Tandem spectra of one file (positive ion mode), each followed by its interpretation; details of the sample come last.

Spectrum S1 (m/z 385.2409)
87.0446 (5) (C4H7O2+)
89.0602 (81) (C4H9O2+)
90.0635 (5)
103.0757 (100) (C5H11O2+)
104.0790 (6)
133.0859 (42)
147.1014 (22) (C7H15O3+)
177.1118 (9) (C8H17O4+)
Call: Tentatively COCCOCCOCCOCCOCCOCCOCCOCCO (C17H36O9, [M+H]+). Likely class: Organooxygen compounds. RT 3.7 min.
Candidates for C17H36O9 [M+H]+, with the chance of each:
- COCCOCCOCCOCCOCCOCCOCCOCCO (0.53)
- none of these (0.47)

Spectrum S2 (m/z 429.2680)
87.0445 (6) (C4H7O2+)
89.0602 (91) (C4H9O2+)
90.0634 (4)
103.0757 (100) (C5H11O2+ (piece *CCOCCOC))
104.0790 (6)
107.0705 (5) (C4H11O3+ (piece *OCCOCCO))
133.0859 (50)
134.0892 (4)
147.1014 (27) (C7H15O3+ (piece *CCOCCOCCOC))
149.0709 (6)
177.1120 (11) (C8H17O4+)
219.0762 (5)
Call: [M+H]+ of C19H40O10, probably nonaethylene glycol monomethyl ether, COCCOCCOCCOCCOCCOCCOCCOCCOCCO. Likely class: Organooxygen compounds. RT 3.7 min.
Candidates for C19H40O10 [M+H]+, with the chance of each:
- nonaethylene glycol monomethyl ether, COCCOCCOCCOCCOCCOCCOCCOCCOCCO (0.76)
- none of these (0.24)

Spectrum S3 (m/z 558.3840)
87.0445 (5) (C4H7O2+)
89.0602 (16) (C4H9O2+)
103.0757 (100) (C5H11O2+)
117.0911 (7) (C6H13O2+)
133.0859 (9)
147.1014 (34) (C7H15O3+)
155.0700 (10)
173.0809 (6) (C8H13O4+)
217.1066 (5) (C10H17O5+)
219.0763 (14)
261.1326 (8) (C12H21O6+)
558.3839 (67) (precursor)
Call: C26H56NO11+; most likely C26H52O11 as [M+NH4]+. No structure assigned. RT 3.9 min.
Candidates, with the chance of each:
- COCCOCCOCCOCCOCCOCCOCCOCCOCCCCC(=O)OC(C)(C)C as [M+NH4]+ (in silico) (0.08)
- CCCNCCOCCOCCOCCOCCOCCOCCOCCOCCOCCOCCOC as [M+H]+ (0.07)
- COCCOCCOCCOCCOCCOCCOCCOCCOC(C)C(=O)OC(C)CC(C)C as [M+NH4]+ (0.03)
- none of these (0.82)

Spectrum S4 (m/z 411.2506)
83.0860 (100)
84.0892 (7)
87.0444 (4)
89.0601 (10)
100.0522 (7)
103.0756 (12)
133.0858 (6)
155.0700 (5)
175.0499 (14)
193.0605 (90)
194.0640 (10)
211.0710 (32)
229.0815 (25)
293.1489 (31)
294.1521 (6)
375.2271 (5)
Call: Small ions: 89.0601 C4H9O2+, 83.0860 C6H11+. RT 3.8 min.

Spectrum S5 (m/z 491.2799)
87.0454 (1) (C4H7O2+)
89.0601 (13) (C4H9O2+)
103.0756 (22) (C5H11O2+)
104.0790 (2)
111.0434 (1)
133.0858 (9)
134.0910 (1)
141.0538 (1)
147.1014 (7) (C7H15O3+)
148.1067 (1)
155.0706 (1)
177.1121 (3) (C8H17O4+)
185.0784 (2) (C7H14NaO4+)
213.1124 (1)
229.1079 (1) (C11H17O5+)
301.1663 (1)
407.2254 (1)
433.2408 (2)
451.2517 (2)
473.2973 (1)
491.2819 (100) (precursor)
Call: Ion formula probably C22H44NaO10+. RT 3.9 min.

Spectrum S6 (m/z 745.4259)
83.0497 (7) (C5H7O+)
87.0445 (11) (C4H7O2+)
89.0602 (51) (C4H9O2+)
101.0602 (5) (C5H9O2+)
109.0651 (6) (C7H9O+)
111.0443 (16) (C6H7O2+)
127.0755 (5) (C7H11O2+)
129.0546 (11) (C6H9O3+)
133.0859 (26)
137.0596 (9) (C8H9O2+)
155.0701 (100)
156.0735 (9)
173.0807 (49) (C8H13O4+)
174.0842 (5)
177.1120 (4) (C8H17O4+)
181.0858 (5) (C10H13O3+)
199.0994 (8)
217.1068 (26) (C10H17O5+)
261.1330 (28) (C12H21O6+)
305.1592 (9) (C14H25O7+)
Call: Ion formula probably C34H65O17+. RT 3.8 min.

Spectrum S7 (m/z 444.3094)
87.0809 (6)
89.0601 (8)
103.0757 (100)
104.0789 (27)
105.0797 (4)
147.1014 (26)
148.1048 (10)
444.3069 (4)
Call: Formula candidates: C27H42NO4+ 0.28. Small ions: 89.0601 C4H9O2+. RT 3.7 min.

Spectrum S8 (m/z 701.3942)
83.0496 (8) (C5H7O+)
87.0445 (11) (C4H7O2+)
89.0602 (50) (C4H9O2+)
101.0600 (5) (C5H9O2+)
109.0650 (5) (C7H9O+)
111.0443 (17) (C6H7O2+)
127.0753 (5) (C7H11O2+)
129.0546 (10) (C6H9O3+)
133.0859 (25)
137.0595 (10) (C8H9O2+)
155.0701 (100)
156.0734 (10)
173.0807 (56) (C8H13O4+)
174.0839 (5)
177.1118 (5) (C8H17O4+)
181.0855 (5) (C10H13O3+)
199.0963 (9) (C10H15O4+)
217.1067 (26) (C10H17O5+)
261.1329 (29) (C12H21O6+)
305.1590 (10) (C14H25O7+)
Call: Ion formula probably C32H61O16+. RT 3.8 min.

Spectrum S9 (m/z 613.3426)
83.0496 (8) (C5H7O+)
87.0445 (6) (C4H7O2+)
89.0601 (40) (C4H9O2+)
101.0600 (4) (C5H9O2+)
109.0650 (4) (C7H9O+)
111.0443 (20) (C6H7O2+)
127.0754 (6) (C7H11O2+)
129.0546 (6) (C6H9O3+)
133.0858 (17)
137.0596 (9) (C8H9O2+)
155.0701 (100)
156.0735 (9)
173.0807 (50) (C8H13O4+)
174.0841 (5)
199.0963 (7) (C10H15O4+)
217.1067 (22) (C10H17O5+)
261.1329 (24) (C12H21O6+)
305.1589 (7) (C14H25O7+)
Call: Ion formula probably C28H53O14+. RT 3.6 min.

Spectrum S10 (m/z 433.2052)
83.0496 (7) (C5H7O+)
111.0442 (16) (C6H7O2+)
127.0753 (5) (C7H11O2+)
129.0546 (8) (C6H9O3+)
155.0700 (100)
156.0734 (9)
173.0806 (25) (C8H13O4+)
217.1067 (18) (C10H17O5+)
233.0528 (10) (C5H13O10+)
333.1414 (7)
389.1801 (8) (C18H29O9+ (loss of C2H4O))
433.2035 (32) (precursor)
Call: Tentatively 1,4,7,14,17,20-hexaoxacyclohexacosane-8,13,21,26-tetrone, O=C1CCCCC(=O)OCCOCCOC(=O)CCCCC(=O)OCCOCCO1 (C20H32O10, [M+H]+). Likely class: Carboxylic acids and derivatives. RT 3.8 min.
Candidates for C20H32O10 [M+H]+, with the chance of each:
- 1,4,7,14,17,20-hexaoxacyclohexacosane-8,13,21,26-tetrone, O=C1CCCCC(=O)OCCOCCOC(=O)CCCCC(=O)OCCOCCO1 (0.66)
- none of these (0.34)

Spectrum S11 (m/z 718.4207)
83.0496 (7) (C5H7O+)
87.0445 (10) (C4H7O2+)
89.0601 (52) (C4H9O2+)
109.0649 (5) (C7H9O+)
111.0442 (17) (C6H7O2+)
129.0546 (8) (C6H9O3+)
133.0859 (32)
137.0596 (11) (C8H9O2+)
155.0701 (100)
156.0735 (9)
173.0807 (64) (C8H13O4+)
174.0840 (5)
177.1118 (8) (C8H17O4+)
181.0855 (6) (C10H13O3+)
199.0962 (10) (C10H15O4+)
217.1068 (32) (C10H17O5+)
261.1328 (40) (C12H21O6+)
262.1364 (6)
305.1590 (17) (C14H25O7+)
349.1849 (7) (C16H29O8+)
701.3934 (7) (C32H61O16+ (loss of NH3))
718.4207 (16) (precursor)
Call: C32H64NO16+; most likely C32H60O16 as [M+NH4]+. No structure assigned. RT 3.7 min.

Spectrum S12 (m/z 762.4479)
83.0496 (6) (C5H7O+)
87.0445 (13) (C4H7O2+)
89.0601 (60) (C4H9O2+)
109.0650 (6) (C7H9O+)
111.0442 (16) (C6H7O2+)
129.0547 (9) (C6H9O3+)
133.0858 (32)
137.0596 (12) (C8H9O2+)
155.0701 (100)
156.0734 (8)
173.0807 (61) (C8H13O4+)
174.0840 (5)
177.1119 (8) (C8H17O4+)
181.0856 (6) (C10H13O3+)
199.0961 (11) (C10H15O4+)
217.1067 (31) (C10H17O5+)
261.1328 (38) (C12H21O6+)
262.1364 (6)
305.1590 (17) (C14H25O7+)
349.1853 (7) (C16H29O8+)
745.4196 (6) (C34H65O17+ (loss of NH3))
762.4467 (17) (precursor)
Call: Ion formula probably C34H68NO17+. Another ion of the same compound would help confirm this. RT 3.8 min.

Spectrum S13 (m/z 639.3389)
331.1262 (1) (C11H23O11+)
597.2979 (1)
639.3350 (100) (precursor)
Call: C28H56KO13+; most likely C28H56O13 as [M+K]+. No structure assigned. Likely class: Organooxygen compounds. Another ion of the same compound would help confirm this. RT 3.6 min.

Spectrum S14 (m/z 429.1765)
89.0602 (24)
103.0757 (16) (C5H11O2+)
107.0705 (34) (C4H11O3+)
133.0859 (5)
147.0552 (4) (C8H7N2O+)
147.1015 (5) (C7H15O3+)
149.0709 (100) (C8H9N2O+)
150.0747 (8)
175.0500 (9) (C9H7N2O2+)
193.0970 (67) (C10H13N2O2+)
194.1004 (9)
219.0762 (98) (C11H11N2O3+)
220.0795 (14)
255.1337 (12) (C12H19N2O4+)
281.1128 (22) (C13H17N2O5+)
323.1133 (15) (C17H15N4O3+)
429.1763 (11) (precursor)
Call: Ion formula probably C21H25N4O6+. RT 3.7 min.
Candidates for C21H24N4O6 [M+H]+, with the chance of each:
- Cc1ccc(NC(=O)Nc2ccc(C)c(NC(=O)OCCOCCO)c2)cc1N=C=O (in silico) (0.14)
- none of these (0.86)

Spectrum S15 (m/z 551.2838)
83.0506 (1) (C5H7O+)
103.0757 (1) (C5H11O2+)
111.0455 (2) (C6H7O2+)
129.0547 (1) (C6H9O3+)
155.0701 (3)
173.0808 (1) (C8H13O4+)
183.0677 (1)
201.0785 (2)
217.1104 (1)
247.0807 (1) (C10H15O7+)
261.1329 (1) (C12H21O6+)
273.0963 (7) (C12H17O7+)
274.0998 (1)
495.2874 (1)
551.2819 (100) (precursor)
Call: C24H48KO11+; most likely C24H48O11 as [M+K]+. No structure assigned. Another ion of the same compound would help confirm this. RT 3.9 min.

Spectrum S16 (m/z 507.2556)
123.0933 (1)
155.0719 (1)
173.0811 (1) (C8H13O4+)
451.2490 (1)
507.2560 (100) (precursor)
Call: Tentatively C=CCOCCOCCOCCOCCOCCOCCOCCOCCOCCOC (C22H44O10, [M+K]+). Likely class: Organooxygen compounds. Another ion of the same compound would help confirm this. RT 3.8 min.

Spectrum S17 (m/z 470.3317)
87.0446 (5) (C4H7O2+)
89.0601 (9) (C4H9O2+)
103.0757 (100) (C5H11O2+)
117.0911 (5) (C6H13O2+)
133.0860 (5)
147.1014 (39) (C7H15O3+)
470.3318 (67) (precursor)
Call: Ion formula probably C22H48NO9+. Another ion of the same compound would help confirm this. RT 3.8 min.

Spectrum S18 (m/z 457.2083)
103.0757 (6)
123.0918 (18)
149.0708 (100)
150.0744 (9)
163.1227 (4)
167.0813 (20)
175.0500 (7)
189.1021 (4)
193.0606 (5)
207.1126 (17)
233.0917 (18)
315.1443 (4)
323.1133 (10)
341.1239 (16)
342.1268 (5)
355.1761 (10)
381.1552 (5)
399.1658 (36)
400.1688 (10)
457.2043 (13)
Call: Ion formula probably C20H34NaO10+. Another ion of the same compound would help confirm this. Much of the strong signal is not assigned to this ion. RT 3.8 min.

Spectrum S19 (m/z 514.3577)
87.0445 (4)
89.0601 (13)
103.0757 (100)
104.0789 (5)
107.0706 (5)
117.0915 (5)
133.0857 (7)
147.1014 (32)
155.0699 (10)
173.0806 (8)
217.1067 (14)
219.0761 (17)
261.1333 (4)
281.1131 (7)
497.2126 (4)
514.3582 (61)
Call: Formula candidates: C24H52NO10+ 0.22. Small ions: 89.0601 C4H9O2+. RT 3.8 min.

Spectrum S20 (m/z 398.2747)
85.0653 (8) (C5H9O+)
87.0445 (15) (C4H7O2+)
89.0601 (20) (C4H9O2+)
100.0760 (5)
103.0757 (100) (C5H11O2+)
104.0790 (6)
117.0911 (5) (C6H13O2+)
129.0910 (9) (C7H13O2+)
133.0859 (12)
147.1014 (34) (C7H15O3+)
398.2737 (10) (precursor)
Call: Tentatively C=CCOCCOCCOCCOCCOCCOCCOCCOC (C18H36O8, [M+NH4]+). Likely class: Organooxygen compounds. RT 3.9 min.
Candidates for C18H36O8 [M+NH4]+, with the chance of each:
- C=CCOCCOCCOCCOCCOCCOCCOCCOC (0.68)
- none of these (0.32)

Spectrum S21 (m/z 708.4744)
87.0445 (8) (C4H7O2+)
87.0809 (24) (C5H11O+)
89.0601 (76) (C4H9O2+)
103.0756 (100) (C5H11O2+)
104.0790 (5)
117.0912 (14) (C6H13O2+)
131.1066 (37) (C7H15O2+)
133.0858 (16)
147.1014 (34) (C7H15O3+)
175.1326 (14) (C9H19O3+)
177.1118 (8) (C8H17O4+)
219.0762 (4)
561.2516 (8)
708.4728 (19) (precursor)
Call: C32H70NO15+; most likely C32H66O15 as [M+NH4]+. No structure assigned. Likely class: Organooxygen compounds. RT 3.9 min.

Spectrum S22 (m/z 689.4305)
85.0653 (28) (C5H9O+)
87.0445 (53) (C4H7O2+)
89.0602 (33) (C4H9O2+)
103.0757 (100) (C5H11O2+)
104.0790 (6)
117.0912 (13) (C6H13O2+)
129.0910 (25) (C7H13O2+)
133.0859 (17)
147.1014 (27) (C7H15O3+)
173.1170 (8) (C9H17O3+)
Call: Ion formula probably C32H65O15+. RT 3.7 min.

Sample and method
Organism or sample type: Homo sapiens
Mass spectrometer: Q Exactive
Preparation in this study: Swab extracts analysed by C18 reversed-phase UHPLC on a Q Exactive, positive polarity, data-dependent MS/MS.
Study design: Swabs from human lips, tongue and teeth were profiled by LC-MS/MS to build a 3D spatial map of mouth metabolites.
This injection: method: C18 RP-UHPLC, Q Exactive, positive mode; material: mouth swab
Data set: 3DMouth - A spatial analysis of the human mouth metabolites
Keywords: Human, Swab, Mouth, Teeth
MassIVE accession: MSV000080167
